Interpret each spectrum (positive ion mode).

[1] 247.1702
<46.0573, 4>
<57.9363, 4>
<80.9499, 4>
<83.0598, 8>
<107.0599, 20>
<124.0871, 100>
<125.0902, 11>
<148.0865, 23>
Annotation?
Best ion formula, uncertain: C12H19N6+. Observed at 617 s.
Fragment ions: 83.0598 = C4H7N2+; 107.0599 = C6H7N2+; 124.0871 = C6H10N3+; 148.0865 = C8H10N3+ (C4H9N3 lost)

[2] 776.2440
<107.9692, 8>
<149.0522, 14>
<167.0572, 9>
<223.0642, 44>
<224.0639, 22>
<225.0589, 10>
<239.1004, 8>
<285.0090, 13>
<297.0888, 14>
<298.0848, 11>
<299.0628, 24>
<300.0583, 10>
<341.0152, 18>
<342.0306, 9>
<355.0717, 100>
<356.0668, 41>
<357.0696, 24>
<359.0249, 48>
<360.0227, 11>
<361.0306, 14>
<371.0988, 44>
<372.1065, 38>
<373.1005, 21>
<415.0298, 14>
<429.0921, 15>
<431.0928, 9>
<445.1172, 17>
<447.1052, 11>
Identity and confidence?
Reads as siloxane background ion. Observed at 639 s.

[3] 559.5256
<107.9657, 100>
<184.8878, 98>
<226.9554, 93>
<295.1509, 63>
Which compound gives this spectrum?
Composition C34H68N2NaO2+; not identified further. This ion alone may not settle the call. Observed at 648 s.

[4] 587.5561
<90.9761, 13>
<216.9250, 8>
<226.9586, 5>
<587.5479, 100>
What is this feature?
Reads as inorganic or metal-containing ion. Observed at 668 s.

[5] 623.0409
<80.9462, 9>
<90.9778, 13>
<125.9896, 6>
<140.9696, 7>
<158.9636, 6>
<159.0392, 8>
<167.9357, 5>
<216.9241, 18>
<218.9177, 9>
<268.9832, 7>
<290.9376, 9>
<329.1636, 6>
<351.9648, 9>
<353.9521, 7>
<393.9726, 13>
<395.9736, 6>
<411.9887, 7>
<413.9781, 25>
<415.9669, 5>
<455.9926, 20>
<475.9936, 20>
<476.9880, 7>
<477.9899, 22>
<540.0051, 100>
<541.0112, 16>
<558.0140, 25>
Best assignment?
Reads as inorganic or metal-containing ion. This scan alone may not settle the call. Observed at 691 s.

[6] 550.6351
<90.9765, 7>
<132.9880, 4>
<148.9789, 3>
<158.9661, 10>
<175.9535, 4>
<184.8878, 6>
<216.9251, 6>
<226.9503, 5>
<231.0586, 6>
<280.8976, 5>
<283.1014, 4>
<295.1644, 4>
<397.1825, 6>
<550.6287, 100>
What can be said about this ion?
Reads as inorganic or metal-containing ion. This scan alone may not settle the call. Observed at 720 s.

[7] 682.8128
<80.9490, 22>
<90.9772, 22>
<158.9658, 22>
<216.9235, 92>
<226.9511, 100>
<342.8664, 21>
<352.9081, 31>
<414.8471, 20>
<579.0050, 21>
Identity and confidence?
Reads as inorganic or metal-containing ion. Observed at 731 s.

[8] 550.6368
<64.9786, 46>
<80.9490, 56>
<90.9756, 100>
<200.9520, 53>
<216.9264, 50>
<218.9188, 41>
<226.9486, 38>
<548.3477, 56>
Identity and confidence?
Reads as inorganic or metal-containing ion. Observed at 751 s.

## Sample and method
Mass spectrometer: maXis
This injection: run type: blank
Title: IBD Severity Part 2 Human Samples
Accession: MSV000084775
